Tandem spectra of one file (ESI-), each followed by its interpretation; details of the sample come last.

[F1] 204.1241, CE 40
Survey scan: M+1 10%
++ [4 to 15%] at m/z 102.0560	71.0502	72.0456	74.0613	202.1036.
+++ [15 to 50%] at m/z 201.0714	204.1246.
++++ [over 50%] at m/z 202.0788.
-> Composition C9H18NO4-; not identified further. Some main peaks are unassigned, so the spectrum may be mixed. It comes off at 9.1 min.

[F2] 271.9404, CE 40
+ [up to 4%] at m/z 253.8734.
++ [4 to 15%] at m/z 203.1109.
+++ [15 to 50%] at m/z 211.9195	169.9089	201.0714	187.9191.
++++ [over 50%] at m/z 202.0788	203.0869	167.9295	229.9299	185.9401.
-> Mass differences fit C2H2O to 229.9299, C2H4O2 to 211.9195, C3H2O3 to 185.9401. It comes off at 9.1 min.

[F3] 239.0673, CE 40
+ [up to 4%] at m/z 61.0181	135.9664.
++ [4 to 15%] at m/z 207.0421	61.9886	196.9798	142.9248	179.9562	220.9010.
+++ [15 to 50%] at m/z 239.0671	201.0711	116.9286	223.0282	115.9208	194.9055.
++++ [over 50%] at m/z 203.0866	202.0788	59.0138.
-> Small ions: 59.0138 C2H3O2-. The spectrum may be mixed. It comes off at 9.1 min.

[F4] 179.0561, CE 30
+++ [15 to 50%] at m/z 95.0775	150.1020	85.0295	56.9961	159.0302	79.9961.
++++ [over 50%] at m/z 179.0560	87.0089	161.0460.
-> C6H11O6-; most likely C6H12O6 as [M-H]-. No structure assigned. Estimated probability 0.89. The spectrum may be mixed. It comes off at 9.1 min.
Possible structures for C6H12O6 [M-H]- (probability): myo-Inositol, OC1C(O)C(O)C(O)C(O)C1O, p=0.35; other, p=0.65
Assigned peaks: 85.0295 C4H5O2- loss of C2H6O4; 87.0089 C3H3O3- loss of C3H8O3; 161.0460 C6H9O5- loss of H2O; 179.0560 precursor

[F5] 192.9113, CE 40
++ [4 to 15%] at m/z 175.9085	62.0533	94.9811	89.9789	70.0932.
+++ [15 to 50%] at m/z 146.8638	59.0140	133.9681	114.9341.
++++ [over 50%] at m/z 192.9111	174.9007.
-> Likely inorganic or metal-containing ion. Estimated probability 0.80. The spectrum may be mixed. It comes off at 9.3 min.

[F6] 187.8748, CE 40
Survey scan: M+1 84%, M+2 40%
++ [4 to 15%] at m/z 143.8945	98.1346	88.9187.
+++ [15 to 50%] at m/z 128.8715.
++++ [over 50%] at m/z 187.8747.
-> Likely inorganic or metal-containing ion. Estimated probability 0.65. It comes off at 9.5 min.

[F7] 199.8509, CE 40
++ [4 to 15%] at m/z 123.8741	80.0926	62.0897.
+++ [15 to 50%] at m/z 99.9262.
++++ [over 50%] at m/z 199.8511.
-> Likely inorganic or metal-containing ion. Estimated probability 0.65. It comes off at 9.5 min.

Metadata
MS platform: Thermo Orbitrap Exploris 120
Run type: pooled QC
This injection: chromatography: HILIC; Premier ZHILIC column (2.1 × 100 mm, 1.7 μm); material: Colon
Project: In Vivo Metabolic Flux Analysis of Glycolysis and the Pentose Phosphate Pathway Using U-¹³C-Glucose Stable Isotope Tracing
